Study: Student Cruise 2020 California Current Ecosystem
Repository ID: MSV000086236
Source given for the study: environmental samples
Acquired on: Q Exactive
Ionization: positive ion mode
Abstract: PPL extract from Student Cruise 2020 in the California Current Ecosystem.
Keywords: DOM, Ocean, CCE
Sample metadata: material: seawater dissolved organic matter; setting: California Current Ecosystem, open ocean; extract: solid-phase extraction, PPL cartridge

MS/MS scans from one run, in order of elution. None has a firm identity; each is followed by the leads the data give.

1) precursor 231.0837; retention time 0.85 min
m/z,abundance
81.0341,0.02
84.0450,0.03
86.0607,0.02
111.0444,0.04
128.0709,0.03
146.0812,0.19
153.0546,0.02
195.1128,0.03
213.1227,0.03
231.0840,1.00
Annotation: Tentative composition C8H16NaO6+.

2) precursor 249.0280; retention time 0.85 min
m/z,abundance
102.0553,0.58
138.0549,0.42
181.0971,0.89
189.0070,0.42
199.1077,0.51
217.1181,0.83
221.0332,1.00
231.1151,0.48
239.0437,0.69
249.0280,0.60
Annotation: Probably not a sample metabolite as such: calcium adduct ion, CaC7H13O7+. A better scan would help confirm this.

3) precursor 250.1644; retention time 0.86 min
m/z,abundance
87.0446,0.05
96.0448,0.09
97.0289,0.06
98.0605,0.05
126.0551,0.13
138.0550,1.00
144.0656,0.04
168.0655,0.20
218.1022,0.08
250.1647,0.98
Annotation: Small ions: 87.0446 C4H7O2+.
